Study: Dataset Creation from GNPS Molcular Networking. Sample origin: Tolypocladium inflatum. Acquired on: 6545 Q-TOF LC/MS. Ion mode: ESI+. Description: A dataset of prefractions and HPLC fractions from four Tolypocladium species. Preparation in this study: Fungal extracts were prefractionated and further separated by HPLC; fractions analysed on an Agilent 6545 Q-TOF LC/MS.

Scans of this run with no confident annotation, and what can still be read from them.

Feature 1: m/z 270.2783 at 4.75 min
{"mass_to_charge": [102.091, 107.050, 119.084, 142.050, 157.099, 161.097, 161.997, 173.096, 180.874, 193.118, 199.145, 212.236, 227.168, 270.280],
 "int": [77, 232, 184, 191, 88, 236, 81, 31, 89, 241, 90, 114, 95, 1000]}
Best ion formula, uncertain: C17H36NO+. A better scan would help confirm this.

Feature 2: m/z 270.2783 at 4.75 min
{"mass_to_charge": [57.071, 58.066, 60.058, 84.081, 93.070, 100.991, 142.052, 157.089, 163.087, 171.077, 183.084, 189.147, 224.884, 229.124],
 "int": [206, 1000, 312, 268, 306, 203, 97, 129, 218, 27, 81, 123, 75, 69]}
Best ion formula, uncertain: C17H36NO+.
Peak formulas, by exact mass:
  93.070 C7H9+ loss of C10H27NO
  84.081 C5H10N+ loss of C12H26O
  58.066 C3H8N+
  57.071 C4H9+

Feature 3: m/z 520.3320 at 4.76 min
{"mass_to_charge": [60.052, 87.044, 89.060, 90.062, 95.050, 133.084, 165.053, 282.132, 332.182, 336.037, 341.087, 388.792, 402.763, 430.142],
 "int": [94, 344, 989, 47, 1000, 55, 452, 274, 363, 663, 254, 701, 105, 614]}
Likely undecaethylene glycol, OCCOCCOCCOCCOCCOCCOCCOCCOCCOCCOCCO (C22H46O12, [M+NH4]+). Much of the strong signal is not assigned to this ion.

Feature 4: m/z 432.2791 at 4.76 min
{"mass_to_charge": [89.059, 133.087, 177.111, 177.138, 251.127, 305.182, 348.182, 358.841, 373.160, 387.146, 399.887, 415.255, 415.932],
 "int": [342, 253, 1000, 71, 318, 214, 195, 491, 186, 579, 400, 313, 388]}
Best ion formula, uncertain: C18H42NO10+. A better scan would help confirm this. Much of the strong signal is not assigned to this ion.

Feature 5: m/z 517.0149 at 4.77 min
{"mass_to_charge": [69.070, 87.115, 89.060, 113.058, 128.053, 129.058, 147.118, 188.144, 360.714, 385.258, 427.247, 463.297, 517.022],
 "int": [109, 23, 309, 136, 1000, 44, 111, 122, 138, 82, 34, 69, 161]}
Low-mass fragments fit 147.118 C11H15+, 89.060 C4H9O2+, 69.070 C5H9+.

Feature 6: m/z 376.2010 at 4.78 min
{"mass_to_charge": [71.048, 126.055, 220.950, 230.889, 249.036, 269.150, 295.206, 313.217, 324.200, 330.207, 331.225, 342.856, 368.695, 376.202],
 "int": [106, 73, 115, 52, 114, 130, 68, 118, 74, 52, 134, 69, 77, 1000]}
Best ion formula, uncertain: C23H26N3O2+. A better scan would help confirm this.

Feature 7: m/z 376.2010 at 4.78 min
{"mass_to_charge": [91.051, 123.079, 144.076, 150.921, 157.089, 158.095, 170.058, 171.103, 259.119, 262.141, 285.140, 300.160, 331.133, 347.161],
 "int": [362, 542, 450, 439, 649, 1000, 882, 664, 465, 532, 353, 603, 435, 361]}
Likely formula C23H25N3O2 ([M+H]+, ion C23H26N3O2+).

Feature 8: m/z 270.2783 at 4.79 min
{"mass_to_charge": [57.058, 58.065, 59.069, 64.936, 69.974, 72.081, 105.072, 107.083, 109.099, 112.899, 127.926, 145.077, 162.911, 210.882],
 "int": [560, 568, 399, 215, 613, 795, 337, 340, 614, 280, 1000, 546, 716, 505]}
Best ion formula, uncertain: C17H36NO+. A better scan would help confirm this. Much of the strong signal is not assigned to this ion.

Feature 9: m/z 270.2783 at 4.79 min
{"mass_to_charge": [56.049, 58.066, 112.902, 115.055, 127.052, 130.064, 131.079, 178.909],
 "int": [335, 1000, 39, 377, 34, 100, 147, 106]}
Best ion formula, uncertain: C17H36NO+.
Peak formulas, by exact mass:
  58.066 C3H8N+
  56.049 C3H6N+

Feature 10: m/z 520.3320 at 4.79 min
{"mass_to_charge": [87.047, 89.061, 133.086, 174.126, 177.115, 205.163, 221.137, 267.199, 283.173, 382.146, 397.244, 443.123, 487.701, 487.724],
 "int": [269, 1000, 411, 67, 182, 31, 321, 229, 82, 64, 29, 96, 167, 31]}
Composition C22H50NO12+; not identified further. A better scan would help confirm this.
Peak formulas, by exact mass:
  267.199 C19H25N+•
  177.115 C11H15NO+•
  133.086 C6H13O3+
  89.061 C4H9O2+

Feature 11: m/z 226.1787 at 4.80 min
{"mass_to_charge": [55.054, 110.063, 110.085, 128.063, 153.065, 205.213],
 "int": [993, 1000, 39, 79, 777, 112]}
Best ion formula, uncertain: C13H24NO2+. A better scan would help confirm this. Much of the strong signal is not assigned to this ion.

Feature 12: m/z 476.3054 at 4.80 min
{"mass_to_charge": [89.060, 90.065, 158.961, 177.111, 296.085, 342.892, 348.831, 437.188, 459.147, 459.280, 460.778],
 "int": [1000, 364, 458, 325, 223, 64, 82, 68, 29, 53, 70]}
Likely decaethylene glycol, OCCOCCOCCOCCOCCOCCOCCOCCOCCOCCO (C20H42O11, [M+NH4]+).

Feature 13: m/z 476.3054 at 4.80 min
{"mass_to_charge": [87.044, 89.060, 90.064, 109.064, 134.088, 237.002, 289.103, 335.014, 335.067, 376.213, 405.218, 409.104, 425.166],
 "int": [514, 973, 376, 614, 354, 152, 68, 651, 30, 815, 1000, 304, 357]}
Best ion formula, uncertain: C20H46NO11+.

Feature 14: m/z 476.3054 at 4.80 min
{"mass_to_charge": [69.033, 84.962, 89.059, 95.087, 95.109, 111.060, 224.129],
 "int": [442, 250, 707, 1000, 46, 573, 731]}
Best ion formula, uncertain: C20H46NO11+.
Peak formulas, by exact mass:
  224.129 C12H18NO3+
  89.059 C4H9O2+
  69.033 C4H5O+

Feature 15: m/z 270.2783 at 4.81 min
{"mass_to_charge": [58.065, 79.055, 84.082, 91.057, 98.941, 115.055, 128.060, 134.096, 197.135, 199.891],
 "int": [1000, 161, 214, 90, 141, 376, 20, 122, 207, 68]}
Best ion formula, uncertain: C17H36NO+.
Peak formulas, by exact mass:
  79.055 C6H7+ loss of C11H29NO
  58.065 C3H8N+

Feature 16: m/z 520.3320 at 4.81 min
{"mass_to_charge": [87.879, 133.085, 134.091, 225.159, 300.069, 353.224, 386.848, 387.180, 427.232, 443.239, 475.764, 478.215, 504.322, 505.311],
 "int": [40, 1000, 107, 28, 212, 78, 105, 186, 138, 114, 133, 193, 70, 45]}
Composition C22H50NO12+; not identified further. A better scan would help confirm this. Much of the strong signal is not assigned to this ion.

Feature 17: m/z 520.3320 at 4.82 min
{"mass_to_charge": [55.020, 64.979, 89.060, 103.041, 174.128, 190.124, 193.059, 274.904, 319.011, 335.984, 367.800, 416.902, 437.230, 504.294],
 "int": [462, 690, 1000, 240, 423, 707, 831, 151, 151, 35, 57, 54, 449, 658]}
Best ion formula, uncertain: C22H50NO12+.

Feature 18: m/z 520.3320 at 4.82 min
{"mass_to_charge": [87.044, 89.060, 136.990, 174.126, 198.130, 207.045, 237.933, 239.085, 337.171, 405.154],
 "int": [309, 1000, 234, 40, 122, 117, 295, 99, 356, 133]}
Likely undecaethylene glycol, OCCOCCOCCOCCOCCOCCOCCOCCOCCOCCOCCO (C22H46O12, [M+NH4]+).
Peak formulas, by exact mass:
  89.060 C4H9O2+ from *CCOCCO
  87.044 C4H7O2+
Structure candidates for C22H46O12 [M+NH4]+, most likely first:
  undecaethylene glycol, OCCOCCOCCOCCOCCOCCOCCOCCOCCOCCOCCO (83%)
  something else (17%)

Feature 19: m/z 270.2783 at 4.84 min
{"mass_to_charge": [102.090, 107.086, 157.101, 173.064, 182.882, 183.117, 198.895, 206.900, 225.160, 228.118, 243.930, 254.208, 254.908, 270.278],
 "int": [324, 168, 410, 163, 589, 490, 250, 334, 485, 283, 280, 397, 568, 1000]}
Best ion formula, uncertain: C17H36NO+. A better scan would help confirm this. Much of the strong signal is not assigned to this ion.

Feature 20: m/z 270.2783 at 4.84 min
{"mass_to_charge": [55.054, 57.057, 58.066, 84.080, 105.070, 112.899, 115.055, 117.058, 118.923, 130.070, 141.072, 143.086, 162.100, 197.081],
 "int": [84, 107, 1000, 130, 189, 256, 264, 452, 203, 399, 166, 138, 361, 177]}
Composition C17H36NO+; not identified further. A better scan would help confirm this.

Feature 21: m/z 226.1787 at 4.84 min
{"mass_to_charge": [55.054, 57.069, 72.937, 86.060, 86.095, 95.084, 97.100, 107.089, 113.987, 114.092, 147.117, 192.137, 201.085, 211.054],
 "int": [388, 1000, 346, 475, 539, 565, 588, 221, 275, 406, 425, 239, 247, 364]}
Composition C13H24NO2+; not identified further. A better scan would help confirm this.

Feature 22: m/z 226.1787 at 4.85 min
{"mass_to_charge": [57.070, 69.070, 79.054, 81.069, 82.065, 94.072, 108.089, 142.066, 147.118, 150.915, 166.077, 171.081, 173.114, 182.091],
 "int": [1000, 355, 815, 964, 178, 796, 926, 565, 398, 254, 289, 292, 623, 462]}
Composition C13H24NO2+; not identified further. A better scan would help confirm this. Much of the strong signal is not assigned to this ion.

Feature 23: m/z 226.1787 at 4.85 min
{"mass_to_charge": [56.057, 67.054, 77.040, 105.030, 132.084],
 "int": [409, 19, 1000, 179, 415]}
Composition C13H24NO2+; not identified further. A better scan would help confirm this. Much of the strong signal is not assigned to this ion.

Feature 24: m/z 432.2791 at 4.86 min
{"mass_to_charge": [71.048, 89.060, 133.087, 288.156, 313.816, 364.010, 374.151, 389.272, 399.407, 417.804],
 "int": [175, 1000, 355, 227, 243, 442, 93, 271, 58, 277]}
Best ion formula, uncertain: C18H42NO10+.

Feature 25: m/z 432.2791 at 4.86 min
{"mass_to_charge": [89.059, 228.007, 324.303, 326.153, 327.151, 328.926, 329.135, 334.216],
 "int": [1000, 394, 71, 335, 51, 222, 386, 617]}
Best ion formula, uncertain: C18H42NO10+. A better scan would help confirm this. Much of the strong signal is not assigned to this ion.

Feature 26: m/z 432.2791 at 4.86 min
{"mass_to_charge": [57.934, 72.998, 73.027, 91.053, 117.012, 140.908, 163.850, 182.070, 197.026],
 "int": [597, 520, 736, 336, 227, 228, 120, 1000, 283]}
Best ion formula, uncertain: C18H42NO10+. A better scan would help confirm this. Much of the strong signal is not assigned to this ion.

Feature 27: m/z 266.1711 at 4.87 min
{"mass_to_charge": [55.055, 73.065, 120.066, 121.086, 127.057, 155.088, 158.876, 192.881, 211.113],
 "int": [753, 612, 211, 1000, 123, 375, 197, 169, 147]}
Low-mass fragments fit 121.086 C5H13O3+, 73.065 C4H9O+.

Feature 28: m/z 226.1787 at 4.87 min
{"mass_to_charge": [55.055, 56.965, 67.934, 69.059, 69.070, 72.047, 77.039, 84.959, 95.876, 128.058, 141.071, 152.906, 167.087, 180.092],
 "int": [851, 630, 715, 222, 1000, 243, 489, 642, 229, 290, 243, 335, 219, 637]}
Best ion formula, uncertain: C13H24NO2+. A better scan would help confirm this. Much of the strong signal is not assigned to this ion.

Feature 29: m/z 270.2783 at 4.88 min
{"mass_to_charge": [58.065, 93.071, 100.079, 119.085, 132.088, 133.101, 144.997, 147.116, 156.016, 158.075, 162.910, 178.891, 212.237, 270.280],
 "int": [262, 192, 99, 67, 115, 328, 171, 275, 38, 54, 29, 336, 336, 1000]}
Best ion formula, uncertain: C17H36NO+. A better scan would help confirm this.
